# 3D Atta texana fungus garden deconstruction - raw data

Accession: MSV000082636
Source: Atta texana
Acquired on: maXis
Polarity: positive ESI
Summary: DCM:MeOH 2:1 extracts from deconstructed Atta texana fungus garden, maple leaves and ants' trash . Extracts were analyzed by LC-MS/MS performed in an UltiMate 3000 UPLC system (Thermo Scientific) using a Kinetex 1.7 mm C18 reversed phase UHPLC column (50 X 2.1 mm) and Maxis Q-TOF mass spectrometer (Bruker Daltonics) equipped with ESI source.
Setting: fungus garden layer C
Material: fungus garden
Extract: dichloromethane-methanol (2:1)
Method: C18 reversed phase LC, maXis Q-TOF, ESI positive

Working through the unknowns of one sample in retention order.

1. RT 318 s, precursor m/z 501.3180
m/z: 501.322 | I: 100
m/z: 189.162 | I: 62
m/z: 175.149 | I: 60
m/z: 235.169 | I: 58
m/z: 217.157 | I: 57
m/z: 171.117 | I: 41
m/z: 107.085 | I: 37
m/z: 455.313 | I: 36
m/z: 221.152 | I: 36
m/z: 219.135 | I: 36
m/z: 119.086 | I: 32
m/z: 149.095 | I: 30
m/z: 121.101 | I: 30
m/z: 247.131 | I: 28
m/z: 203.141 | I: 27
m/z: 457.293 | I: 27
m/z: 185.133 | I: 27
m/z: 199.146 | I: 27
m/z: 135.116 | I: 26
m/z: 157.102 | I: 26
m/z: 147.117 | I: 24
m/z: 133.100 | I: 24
Mass differences fit CH2O2 to 455.313. Tentative composition C30H45O6+. This scan alone may not settle the call.

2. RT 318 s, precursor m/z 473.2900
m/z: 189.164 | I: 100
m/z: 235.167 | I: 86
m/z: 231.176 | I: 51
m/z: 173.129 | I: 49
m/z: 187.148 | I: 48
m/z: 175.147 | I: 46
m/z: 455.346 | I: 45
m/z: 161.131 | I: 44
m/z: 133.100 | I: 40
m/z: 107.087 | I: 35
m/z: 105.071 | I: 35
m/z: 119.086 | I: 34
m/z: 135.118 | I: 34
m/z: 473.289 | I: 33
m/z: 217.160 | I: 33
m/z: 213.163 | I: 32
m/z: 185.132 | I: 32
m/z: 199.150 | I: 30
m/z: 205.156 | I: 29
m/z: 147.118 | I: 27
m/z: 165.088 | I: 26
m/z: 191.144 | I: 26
Tentative composition C28H41O6+.

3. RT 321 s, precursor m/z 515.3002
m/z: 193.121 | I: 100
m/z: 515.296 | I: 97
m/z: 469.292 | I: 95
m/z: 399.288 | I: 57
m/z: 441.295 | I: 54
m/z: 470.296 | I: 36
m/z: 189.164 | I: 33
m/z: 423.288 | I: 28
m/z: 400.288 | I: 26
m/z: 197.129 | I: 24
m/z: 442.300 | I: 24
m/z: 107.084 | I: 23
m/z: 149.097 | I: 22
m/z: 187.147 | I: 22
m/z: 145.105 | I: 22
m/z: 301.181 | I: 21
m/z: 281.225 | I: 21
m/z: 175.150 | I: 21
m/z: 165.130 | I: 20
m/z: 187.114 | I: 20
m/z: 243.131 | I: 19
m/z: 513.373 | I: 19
Formula: undetermined. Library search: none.
